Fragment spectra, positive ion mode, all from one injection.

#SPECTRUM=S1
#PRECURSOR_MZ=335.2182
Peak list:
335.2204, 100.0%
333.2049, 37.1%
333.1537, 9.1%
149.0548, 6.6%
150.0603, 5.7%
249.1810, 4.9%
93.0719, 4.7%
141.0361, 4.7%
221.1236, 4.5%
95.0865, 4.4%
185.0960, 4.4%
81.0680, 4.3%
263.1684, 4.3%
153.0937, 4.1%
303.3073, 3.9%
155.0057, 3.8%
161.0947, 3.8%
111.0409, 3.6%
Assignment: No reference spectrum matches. Formula: undetermined. By mass alone: 95.0865 C7H11+. RT = 287 s

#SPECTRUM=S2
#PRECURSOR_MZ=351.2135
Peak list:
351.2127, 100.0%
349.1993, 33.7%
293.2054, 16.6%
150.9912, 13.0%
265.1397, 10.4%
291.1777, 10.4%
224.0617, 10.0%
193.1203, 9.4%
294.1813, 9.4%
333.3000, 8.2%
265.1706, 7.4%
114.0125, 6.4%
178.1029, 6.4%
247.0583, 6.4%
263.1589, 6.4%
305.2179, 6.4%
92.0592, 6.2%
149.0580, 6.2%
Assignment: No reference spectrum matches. Formula: undetermined. RT = 318 s

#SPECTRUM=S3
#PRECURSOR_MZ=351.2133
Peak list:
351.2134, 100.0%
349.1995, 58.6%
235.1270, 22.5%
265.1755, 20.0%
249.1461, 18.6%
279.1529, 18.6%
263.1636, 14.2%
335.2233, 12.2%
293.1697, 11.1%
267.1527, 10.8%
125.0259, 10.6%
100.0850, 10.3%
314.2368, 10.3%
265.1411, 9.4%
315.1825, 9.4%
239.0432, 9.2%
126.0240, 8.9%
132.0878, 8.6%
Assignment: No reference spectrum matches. Formula: undetermined. RT = 311 s

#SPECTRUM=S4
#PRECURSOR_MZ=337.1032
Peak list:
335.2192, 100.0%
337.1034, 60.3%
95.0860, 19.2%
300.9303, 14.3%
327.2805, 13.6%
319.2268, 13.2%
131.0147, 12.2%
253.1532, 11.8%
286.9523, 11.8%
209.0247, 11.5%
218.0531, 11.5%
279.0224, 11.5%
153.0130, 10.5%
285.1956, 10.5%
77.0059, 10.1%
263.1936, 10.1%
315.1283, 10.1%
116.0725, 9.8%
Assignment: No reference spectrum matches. Formula: undetermined. By mass alone: 95.0860 C7H11+. RT = 282 s

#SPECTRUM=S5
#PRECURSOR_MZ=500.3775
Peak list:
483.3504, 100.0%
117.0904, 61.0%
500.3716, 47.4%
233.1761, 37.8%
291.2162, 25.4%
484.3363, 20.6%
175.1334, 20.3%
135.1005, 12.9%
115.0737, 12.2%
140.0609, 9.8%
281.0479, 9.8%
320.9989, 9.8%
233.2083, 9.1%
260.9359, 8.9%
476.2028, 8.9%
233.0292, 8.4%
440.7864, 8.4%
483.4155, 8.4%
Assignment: Tentative composition C24H54NO9+. This ion alone may not settle the call. RT = 293 s.
Peak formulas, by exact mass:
117.0904 C6H13O2+
135.1005 C6H15O3+
175.1334 C9H19O3+
483.3504 C24H51O9+

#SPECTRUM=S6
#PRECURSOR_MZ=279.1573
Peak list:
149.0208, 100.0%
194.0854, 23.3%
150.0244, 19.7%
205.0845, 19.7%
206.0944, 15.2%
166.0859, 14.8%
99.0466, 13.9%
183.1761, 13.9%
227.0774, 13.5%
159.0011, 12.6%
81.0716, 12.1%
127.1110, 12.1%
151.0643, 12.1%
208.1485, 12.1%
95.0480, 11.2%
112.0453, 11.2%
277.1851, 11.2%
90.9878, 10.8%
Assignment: Tentative composition C16H23O4+. This scan alone may not settle the call. Some main peaks are unassigned, so the spectrum may be mixed. RT = 271 s

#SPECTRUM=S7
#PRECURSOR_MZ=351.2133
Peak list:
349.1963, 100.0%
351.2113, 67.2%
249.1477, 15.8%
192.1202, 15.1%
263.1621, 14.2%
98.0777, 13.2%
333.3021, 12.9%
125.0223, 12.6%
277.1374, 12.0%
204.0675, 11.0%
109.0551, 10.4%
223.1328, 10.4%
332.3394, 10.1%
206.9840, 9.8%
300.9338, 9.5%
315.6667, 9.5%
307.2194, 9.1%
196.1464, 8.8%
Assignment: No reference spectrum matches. Formula: undetermined. RT = 282 s

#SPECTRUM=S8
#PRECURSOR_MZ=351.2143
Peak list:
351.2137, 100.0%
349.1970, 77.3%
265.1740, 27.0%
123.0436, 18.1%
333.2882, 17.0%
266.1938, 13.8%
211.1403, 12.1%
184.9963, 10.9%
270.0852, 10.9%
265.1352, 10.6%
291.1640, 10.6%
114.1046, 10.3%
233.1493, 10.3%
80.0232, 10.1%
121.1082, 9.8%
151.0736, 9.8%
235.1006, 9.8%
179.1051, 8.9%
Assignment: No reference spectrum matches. Formula: undetermined. By mass alone: 80.0232 C3H2N3+. RT = 312 s

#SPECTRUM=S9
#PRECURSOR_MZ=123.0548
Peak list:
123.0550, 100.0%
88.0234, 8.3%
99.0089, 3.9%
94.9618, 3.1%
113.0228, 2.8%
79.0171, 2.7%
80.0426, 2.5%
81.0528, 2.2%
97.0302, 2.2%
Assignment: Tentative composition C6H7N2O+. RT = 274 s

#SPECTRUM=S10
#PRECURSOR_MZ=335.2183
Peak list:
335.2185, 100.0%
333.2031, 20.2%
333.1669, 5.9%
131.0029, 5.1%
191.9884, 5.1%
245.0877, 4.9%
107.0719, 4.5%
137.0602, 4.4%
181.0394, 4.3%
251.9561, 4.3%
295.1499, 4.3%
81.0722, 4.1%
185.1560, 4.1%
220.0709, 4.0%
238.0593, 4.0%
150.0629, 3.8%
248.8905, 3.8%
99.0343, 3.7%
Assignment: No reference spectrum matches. Formula: undetermined. RT = 291 s

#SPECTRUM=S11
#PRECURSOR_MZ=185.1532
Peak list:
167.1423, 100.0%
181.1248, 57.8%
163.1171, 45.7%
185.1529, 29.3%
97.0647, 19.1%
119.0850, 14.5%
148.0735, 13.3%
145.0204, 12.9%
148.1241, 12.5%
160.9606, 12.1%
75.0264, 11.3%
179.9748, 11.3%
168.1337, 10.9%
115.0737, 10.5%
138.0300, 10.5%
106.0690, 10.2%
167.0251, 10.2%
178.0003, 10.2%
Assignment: Likely formula C11H20O2 ([M+H]+, ion C11H21O2+). RT = 319 s

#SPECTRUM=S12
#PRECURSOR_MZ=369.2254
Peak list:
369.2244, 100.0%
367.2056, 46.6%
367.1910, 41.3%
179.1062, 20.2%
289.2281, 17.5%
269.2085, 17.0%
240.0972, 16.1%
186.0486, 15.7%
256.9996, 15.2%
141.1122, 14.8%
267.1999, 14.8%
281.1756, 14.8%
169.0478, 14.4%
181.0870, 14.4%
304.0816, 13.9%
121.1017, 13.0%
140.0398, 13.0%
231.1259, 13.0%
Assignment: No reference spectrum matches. Formula: undetermined. By mass alone: 121.1017 C9H13+. RT = 312 s

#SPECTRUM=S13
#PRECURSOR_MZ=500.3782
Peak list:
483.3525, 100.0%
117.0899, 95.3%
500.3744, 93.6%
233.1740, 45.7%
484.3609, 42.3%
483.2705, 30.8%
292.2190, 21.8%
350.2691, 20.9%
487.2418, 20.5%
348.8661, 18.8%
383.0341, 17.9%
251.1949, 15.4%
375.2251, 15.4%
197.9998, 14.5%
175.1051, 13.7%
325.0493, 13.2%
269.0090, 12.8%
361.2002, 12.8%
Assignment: Tentatively PPG (8), CC(O)COC(C)COC(C)COC(C)COC(C)COC(C)COC(C)COC(C)CO or a related isomer (C24H50O9, [M+NH4]+). RT = 295 s

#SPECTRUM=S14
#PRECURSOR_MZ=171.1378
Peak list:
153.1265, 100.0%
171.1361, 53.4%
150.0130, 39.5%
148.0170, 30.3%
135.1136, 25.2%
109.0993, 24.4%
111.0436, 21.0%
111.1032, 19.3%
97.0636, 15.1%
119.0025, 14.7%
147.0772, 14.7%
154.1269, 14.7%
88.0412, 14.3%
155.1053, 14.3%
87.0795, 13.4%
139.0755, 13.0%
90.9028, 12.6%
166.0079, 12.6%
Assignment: Tentatively gamma-Decalactone, CCCCCCC1CCC(=O)O1 or a related isomer (C10H18O2, [M+H]+). RT = 278 s

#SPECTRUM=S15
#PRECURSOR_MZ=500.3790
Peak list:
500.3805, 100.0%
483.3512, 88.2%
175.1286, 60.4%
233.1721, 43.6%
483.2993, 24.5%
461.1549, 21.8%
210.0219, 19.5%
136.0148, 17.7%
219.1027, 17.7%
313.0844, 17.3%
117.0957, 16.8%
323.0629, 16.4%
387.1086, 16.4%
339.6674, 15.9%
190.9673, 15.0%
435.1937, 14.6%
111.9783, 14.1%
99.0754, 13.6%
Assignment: Tentatively PPG (8), CC(O)COC(C)COC(C)COC(C)COC(C)COC(C)COC(C)COC(C)CO or a related isomer (C24H50O9, [M+NH4]+). Some main peaks are unassigned, so the spectrum may be mixed. RT = 292 s

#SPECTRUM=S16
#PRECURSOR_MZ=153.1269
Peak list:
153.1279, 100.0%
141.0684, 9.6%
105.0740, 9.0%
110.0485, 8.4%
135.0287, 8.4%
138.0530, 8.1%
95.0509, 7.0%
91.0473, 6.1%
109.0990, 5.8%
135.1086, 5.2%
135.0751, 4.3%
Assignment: Likely formula C10H16O ([M+H]+, ion C10H17O+). RT = 278 s

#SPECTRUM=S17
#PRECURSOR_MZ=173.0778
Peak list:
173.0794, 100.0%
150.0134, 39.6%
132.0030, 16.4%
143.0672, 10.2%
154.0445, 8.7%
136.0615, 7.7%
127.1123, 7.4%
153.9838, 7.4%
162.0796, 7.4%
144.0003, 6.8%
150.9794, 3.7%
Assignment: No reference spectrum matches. Formula: undetermined. Neutral losses: CH2O to 143.0672. RT = 287 s

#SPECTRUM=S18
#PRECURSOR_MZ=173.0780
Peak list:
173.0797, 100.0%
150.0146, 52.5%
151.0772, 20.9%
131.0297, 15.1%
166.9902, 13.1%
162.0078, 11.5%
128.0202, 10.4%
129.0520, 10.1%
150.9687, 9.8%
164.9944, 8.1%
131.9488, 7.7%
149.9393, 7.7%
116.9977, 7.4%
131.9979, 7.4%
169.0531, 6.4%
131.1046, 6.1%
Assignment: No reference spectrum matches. Formula: undetermined. Neutral losses: C3H6 to 131.0297, C2H7N to 128.0202. RT = 290 s

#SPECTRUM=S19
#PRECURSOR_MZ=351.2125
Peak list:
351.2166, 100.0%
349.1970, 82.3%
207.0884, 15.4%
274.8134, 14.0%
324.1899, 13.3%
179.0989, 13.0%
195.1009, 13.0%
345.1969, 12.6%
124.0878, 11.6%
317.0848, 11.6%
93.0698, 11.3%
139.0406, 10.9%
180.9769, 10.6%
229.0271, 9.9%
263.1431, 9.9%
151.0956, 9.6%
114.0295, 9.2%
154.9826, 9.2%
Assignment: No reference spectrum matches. Formula: undetermined. By mass alone: 93.0698 C7H9+. RT = 297 s

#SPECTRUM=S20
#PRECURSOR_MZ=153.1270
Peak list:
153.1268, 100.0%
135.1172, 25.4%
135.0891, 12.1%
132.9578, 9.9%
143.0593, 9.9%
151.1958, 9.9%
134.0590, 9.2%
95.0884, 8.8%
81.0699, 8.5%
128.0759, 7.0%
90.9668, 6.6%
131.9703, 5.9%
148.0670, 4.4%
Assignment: Likely formula C10H16O ([M+H]+, ion C10H17O+). RT = 281 s

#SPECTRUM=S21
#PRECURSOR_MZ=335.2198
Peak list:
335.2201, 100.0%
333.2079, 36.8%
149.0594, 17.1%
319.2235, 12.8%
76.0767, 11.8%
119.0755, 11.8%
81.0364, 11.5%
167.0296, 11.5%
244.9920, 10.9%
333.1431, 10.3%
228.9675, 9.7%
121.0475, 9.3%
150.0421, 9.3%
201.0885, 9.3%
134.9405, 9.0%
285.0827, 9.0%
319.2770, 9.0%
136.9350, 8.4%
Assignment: Tentative composition C18H32NaO4+. This spectrum alone may not be enough to confirm it. RT = 277 s

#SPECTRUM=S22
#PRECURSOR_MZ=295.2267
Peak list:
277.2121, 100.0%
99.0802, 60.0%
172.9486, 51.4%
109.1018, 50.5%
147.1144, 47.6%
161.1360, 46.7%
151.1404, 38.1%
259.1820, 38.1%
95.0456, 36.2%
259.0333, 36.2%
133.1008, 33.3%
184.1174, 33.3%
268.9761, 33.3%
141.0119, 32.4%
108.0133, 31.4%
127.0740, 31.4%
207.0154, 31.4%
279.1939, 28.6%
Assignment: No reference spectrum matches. Formula: undetermined. By mass alone: 133.1008 C10H13+, 109.1018 C8H13+. RT = 300 s

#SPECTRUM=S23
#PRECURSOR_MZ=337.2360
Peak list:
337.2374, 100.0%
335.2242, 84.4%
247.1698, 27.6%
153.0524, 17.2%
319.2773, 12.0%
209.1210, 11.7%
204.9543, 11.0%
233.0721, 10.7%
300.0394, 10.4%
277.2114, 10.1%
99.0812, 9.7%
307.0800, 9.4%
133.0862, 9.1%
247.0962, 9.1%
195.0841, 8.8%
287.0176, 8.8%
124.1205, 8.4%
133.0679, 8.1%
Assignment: Tentative composition C20H33O4+. RT = 276 s

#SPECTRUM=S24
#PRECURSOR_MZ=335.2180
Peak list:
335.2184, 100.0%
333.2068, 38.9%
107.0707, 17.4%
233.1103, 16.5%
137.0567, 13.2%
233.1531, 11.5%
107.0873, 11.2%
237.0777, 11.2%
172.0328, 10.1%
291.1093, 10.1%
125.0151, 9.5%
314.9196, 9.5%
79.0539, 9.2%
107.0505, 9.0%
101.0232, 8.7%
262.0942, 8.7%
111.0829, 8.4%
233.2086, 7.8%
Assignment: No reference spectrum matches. Formula: undetermined. By mass alone: 101.0232 C4H5O3+, 79.0539 C6H7+. RT = 285 s

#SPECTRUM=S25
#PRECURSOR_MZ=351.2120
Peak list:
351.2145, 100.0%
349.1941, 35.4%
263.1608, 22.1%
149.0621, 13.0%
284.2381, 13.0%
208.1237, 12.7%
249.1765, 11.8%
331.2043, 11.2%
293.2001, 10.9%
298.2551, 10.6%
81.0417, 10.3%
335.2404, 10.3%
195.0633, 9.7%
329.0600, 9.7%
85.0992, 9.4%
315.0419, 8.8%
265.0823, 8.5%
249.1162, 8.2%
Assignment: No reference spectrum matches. Formula: undetermined. Neutral losses: HF to 331.2043. RT = 295 s

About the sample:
Instrument: maXis
Run type: blank
Project: CalTech murine model autism study
Keywords: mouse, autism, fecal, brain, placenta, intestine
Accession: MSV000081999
